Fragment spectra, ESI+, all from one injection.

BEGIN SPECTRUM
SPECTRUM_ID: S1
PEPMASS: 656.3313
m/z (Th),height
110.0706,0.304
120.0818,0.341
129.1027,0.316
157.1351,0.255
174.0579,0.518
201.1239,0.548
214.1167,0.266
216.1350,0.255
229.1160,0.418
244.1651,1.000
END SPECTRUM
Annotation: Fragments with one fitting formula: 120.0818 C8H10N+. Possible markers: 120.0818 (phenylalanine immonium). Observed at 291 s.

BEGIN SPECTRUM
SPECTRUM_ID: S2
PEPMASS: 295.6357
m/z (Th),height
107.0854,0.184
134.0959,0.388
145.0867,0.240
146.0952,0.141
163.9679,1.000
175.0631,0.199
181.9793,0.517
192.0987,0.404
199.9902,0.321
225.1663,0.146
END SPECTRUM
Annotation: Not annotated. Observed at 311 s.

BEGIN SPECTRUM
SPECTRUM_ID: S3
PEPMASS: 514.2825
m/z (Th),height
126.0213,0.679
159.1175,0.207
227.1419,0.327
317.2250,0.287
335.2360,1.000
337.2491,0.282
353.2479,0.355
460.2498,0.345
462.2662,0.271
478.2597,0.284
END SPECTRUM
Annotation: Tentatively 7-oxo-taurodeoxycholate, CC(CCC(=O)NCCS(=O)(=O)O)C1CCC2C3C(=O)CC4CC(O)CCC4(C)C3CC(O)C12C (C26H43NO7S, [M+H]+). Observed at 315 s.
Structure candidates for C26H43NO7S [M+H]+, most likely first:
- 7-oxo-taurodeoxycholate, CC(CCC(=O)NCCS(=O)(=O)O)C1CCC2C3C(=O)CC4CC(O)CCC4(C)C3CC(O)C12C, p=0.68
- not listed, p=0.32
Annotated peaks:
- 126.0213: C2H8NO3S+
- 159.1175: C12H15+
- 227.1419: C16H19O+
- 317.2250: C24H29+
- 335.2360: C24H31O+
- 460.2498: C26H38NO4S+
- 478.2597: C26H40NO5S+

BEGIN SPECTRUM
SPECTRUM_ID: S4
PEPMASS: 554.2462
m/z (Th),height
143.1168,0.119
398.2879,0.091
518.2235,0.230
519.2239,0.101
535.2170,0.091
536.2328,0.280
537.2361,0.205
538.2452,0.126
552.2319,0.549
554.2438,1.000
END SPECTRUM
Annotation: Losses from the precursor: H2O to 536.2328, 2 H2O to 518.2235. Observed at 324 s.

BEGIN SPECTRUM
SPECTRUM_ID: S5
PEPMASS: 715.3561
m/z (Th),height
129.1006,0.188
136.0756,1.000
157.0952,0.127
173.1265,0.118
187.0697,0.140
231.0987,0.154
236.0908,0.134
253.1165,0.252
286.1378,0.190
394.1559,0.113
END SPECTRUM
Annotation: No confident match or formula. Observed at 261 s.

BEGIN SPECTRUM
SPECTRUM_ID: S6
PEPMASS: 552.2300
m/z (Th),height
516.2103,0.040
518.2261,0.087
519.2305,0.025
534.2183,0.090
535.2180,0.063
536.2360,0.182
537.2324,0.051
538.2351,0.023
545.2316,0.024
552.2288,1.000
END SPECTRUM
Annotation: Losses from the precursor: H2O to 534.2183, 2 H2O to 516.2103. Ranked ion formulas (unconfirmed): C30H32F2N3O5+ (score 0.25, explains 53%); C27H33F3N3O6+ (score 0.16, explains 53%). Observed at 314 s.

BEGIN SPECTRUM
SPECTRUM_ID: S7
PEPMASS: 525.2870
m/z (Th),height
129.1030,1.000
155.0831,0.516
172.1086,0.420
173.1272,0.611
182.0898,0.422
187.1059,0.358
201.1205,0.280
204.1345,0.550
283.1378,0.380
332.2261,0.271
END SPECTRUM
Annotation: Fragments with one fitting formula: 129.1030 C6H13N2O+. Observed at 231 s.

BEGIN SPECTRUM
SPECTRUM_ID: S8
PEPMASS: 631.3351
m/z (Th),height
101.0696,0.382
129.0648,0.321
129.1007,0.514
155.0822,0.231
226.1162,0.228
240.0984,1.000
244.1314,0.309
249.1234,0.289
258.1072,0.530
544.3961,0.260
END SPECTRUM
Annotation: Fragments with one fitting formula: 101.0696 C4H9N2O+. Observed at 255 s.

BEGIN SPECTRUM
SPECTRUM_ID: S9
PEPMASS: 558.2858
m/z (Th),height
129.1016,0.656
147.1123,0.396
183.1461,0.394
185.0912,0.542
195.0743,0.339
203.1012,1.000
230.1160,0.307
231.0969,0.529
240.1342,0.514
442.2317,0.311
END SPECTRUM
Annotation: No confident match or formula. Observed at 180 s.

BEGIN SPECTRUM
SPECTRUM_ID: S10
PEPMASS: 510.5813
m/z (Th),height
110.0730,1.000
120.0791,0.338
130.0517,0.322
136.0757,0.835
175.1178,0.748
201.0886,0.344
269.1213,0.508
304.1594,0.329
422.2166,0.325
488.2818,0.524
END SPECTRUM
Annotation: Unassigned. Observed at 199 s.

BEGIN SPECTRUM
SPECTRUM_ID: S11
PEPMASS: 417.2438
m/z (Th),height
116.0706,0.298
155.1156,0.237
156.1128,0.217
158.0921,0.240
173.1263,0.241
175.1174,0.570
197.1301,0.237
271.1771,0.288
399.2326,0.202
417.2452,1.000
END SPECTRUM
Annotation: Ion C17H33N6O6+, likely [M+H]+ of C17H32N6O6; structure open. A better scan would help confirm this. Observed at 45 s.
Annotated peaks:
- 116.0706: C5H10NO2+
- 156.1128: C7H14N3O+
- 158.0921: C6H12N3O2+
- 175.1174: C6H15N4O2+
- 271.1771: C12H23N4O3+
- 399.2326: C17H31N6O5+
- 417.2452: precursor

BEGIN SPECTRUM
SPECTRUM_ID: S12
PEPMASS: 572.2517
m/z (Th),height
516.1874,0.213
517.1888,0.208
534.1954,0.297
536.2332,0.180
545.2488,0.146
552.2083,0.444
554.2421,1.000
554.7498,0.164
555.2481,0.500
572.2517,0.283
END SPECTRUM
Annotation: Losses from the precursor: H2O to 554.2421, 2 H2O to 536.2332, C4H8 to 516.1874. Ranked ion formulas (unconfirmed): C36H34N3O4+ (score 0.12, explains 53%). Observed at 308 s.

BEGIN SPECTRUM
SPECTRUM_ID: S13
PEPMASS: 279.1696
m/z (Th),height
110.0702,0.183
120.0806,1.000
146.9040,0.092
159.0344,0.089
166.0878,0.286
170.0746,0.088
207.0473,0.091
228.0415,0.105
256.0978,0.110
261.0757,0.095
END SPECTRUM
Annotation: Ion C15H23N2O3+, likely [M+H]+ of C15H22N2O3; structure open. Observed at 209 s.
Annotated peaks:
- 120.0806: C8H10N+

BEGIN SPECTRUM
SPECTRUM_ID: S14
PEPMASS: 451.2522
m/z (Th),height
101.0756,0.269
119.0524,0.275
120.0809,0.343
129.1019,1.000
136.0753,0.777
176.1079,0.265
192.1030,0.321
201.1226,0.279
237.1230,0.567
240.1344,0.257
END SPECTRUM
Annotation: Fragments with one fitting formula: 120.0809 C8H10N+. Possible markers: 120.0809 (phenylalanine immonium). Observed at 179 s.

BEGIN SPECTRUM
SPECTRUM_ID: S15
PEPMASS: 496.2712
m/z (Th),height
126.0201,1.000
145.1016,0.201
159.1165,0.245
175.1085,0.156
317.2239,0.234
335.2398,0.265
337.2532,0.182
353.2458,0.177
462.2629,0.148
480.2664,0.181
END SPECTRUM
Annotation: Composition C26H42NO6S+; not identified further. Observed at 314 s.
Annotated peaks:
- 145.1016: C11H13+
- 159.1165: C12H15+
- 317.2239: C24H29+
- 353.2458: C24H33O2+

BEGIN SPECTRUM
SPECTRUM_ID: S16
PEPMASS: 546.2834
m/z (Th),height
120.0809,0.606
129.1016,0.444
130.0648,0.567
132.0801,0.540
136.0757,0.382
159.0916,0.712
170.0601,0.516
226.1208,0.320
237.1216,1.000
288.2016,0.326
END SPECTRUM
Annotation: Fragments with one fitting formula: 130.0648 C9H8N+, 120.0809 C8H10N+. Possible markers: 130.0648 (indole methylene), 120.0809 (phenylalanine immonium). Observed at 291 s.

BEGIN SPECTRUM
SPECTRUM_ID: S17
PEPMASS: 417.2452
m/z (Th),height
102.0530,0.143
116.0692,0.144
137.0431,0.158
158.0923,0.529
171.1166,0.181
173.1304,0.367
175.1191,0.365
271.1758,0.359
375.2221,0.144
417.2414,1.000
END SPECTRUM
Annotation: Ion C17H33N6O6+, likely [M+H]+ of C17H32N6O6; structure open. Likely class: Polypeptides. A better scan would help confirm this. Observed at 44 s.
Annotated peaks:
- 158.0923: C6H12N3O2+
- 171.1166: C13H15+
- 175.1191: C6H15N4O2+
- 271.1758: C12H23N4O3+
- 375.2221: C16H31N4O6+
- 417.2414: precursor

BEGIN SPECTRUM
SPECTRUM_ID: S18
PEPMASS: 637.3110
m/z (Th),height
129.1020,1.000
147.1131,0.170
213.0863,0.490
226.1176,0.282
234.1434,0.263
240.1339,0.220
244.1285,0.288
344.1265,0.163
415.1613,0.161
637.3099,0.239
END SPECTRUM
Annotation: No annotation. Observed at 222 s.

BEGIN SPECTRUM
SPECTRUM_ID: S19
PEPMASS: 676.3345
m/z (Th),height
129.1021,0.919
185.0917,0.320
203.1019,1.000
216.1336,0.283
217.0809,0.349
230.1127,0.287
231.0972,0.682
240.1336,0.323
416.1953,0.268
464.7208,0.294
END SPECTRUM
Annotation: Not annotated. Observed at 183 s.

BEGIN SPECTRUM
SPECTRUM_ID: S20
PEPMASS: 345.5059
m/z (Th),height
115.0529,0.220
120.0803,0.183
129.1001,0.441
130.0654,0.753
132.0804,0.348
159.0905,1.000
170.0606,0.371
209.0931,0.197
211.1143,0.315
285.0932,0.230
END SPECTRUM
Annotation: Fragments with one fitting formula: 130.0654 C9H8N+. Possible markers: 130.0654 (indole methylene). Observed at 192 s.

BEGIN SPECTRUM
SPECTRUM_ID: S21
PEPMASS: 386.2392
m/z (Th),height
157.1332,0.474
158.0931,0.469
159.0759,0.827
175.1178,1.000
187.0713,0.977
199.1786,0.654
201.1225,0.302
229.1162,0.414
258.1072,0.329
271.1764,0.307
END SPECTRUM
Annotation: Unassigned. Observed at 198 s.

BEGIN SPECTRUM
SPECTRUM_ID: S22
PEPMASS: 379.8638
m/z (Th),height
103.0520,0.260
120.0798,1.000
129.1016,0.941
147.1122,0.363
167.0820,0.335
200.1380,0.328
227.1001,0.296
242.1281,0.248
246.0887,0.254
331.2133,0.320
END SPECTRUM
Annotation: Unknown. Observed at 246 s.

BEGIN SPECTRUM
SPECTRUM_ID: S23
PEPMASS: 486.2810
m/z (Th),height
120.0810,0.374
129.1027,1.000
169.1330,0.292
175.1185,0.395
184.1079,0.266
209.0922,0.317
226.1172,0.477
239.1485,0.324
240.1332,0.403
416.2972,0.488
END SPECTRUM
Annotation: Fragments with one fitting formula: 120.0810 C8H10N+. Possible markers: 120.0810 (phenylalanine immonium). Observed at 264 s.

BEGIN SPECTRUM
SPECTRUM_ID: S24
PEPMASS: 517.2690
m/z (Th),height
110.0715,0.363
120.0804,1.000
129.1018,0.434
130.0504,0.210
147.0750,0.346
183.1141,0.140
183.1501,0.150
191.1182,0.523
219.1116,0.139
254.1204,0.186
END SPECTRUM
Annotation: Fragments with one fitting formula: 147.0750 C5H11N2O3+. Observed at 196 s.

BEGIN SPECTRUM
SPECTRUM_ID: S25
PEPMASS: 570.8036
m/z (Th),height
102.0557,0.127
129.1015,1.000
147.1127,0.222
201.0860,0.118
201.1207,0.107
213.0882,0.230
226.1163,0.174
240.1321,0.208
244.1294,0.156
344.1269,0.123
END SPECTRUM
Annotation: Fragments with one fitting formula: 102.0557 C4H8NO2+. Observed at 219 s.

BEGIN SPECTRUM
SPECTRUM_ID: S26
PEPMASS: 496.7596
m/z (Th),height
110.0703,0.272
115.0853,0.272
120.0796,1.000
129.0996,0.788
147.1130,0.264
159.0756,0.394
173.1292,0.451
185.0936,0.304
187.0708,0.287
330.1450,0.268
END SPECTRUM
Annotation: Fragments with one fitting formula: 115.0853 C5H11N2O+. Observed at 195 s.

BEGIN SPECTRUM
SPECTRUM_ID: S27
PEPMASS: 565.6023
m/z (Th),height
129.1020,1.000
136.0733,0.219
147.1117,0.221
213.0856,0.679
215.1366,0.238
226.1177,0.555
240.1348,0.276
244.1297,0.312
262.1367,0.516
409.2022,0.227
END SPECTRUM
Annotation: Fragments with one fitting formula: 147.1117 C6H15N2O2+. Observed at 233 s.

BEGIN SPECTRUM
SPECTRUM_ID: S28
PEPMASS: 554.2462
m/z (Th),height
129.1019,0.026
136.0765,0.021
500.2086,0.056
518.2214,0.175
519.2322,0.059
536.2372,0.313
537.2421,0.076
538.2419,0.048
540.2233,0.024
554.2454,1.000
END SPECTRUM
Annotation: Losses from the precursor: H2O to 536.2372. Ranked ion formulas (unconfirmed): C27H37N3NaO8+ (score 0.51, explains 73%). If right, neutral C27H37N3O8, [M+Na]+. Under C27H37N3NaO8+: fragment formulas: 536.2372 C27H35N3NaO7+, 136.0765 C8H10NO+, 129.1019 C6H13N2O+. Observed at 303 s.

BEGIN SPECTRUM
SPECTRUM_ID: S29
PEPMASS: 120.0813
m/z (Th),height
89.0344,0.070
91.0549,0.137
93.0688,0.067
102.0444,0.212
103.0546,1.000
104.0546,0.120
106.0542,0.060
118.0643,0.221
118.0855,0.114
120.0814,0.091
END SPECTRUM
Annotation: Composition C8H10N+; not identified further. A better scan would help confirm this. Observed at 29 s.
Annotated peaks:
- 91.0549: C7H7+
- 93.0688: C7H9+
- 103.0546: C8H7+
- 120.0814: precursor

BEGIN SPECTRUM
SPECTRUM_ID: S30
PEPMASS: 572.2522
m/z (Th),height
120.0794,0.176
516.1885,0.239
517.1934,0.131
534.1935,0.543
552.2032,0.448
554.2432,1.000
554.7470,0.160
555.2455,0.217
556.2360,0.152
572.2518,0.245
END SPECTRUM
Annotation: Losses from the precursor: H2O to 554.2432, C4H8 to 516.1885. Observed at 310 s.

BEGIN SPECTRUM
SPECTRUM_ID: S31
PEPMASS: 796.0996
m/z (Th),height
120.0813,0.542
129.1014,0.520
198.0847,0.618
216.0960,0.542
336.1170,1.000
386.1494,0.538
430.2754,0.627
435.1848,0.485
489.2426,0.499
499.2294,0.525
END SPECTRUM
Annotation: Fragments with one fitting formula: 120.0813 C8H10N+. Possible markers: 120.0813 (phenylalanine immonium). Observed at 325 s.

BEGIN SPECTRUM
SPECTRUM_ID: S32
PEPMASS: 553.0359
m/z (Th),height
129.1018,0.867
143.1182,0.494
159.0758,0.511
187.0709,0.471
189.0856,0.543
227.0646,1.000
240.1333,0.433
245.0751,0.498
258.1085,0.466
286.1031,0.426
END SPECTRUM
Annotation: Unassigned. Observed at 201 s.

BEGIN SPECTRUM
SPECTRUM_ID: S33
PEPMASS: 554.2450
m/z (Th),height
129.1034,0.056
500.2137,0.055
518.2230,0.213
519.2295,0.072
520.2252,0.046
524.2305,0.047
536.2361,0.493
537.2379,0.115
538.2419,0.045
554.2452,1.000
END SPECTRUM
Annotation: Losses from the precursor: H2O to 536.2361, 2 H2O to 518.2230, 3 H2O to 500.2137. Fragments with one fitting formula: 129.1034 C6H13N2O+. Observed at 304 s.

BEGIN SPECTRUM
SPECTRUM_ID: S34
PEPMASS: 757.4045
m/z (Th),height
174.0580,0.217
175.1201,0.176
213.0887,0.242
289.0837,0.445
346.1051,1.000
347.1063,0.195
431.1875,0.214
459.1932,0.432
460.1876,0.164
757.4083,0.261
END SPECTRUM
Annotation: Not annotated. Observed at 288 s.

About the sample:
Source: Mus musculus
Acquired on: maXis
Study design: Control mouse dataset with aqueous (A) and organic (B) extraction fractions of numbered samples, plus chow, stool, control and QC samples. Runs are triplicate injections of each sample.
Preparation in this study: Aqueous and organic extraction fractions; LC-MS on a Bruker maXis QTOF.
This injection: extract: aqueous
Data set: Mouse dataset
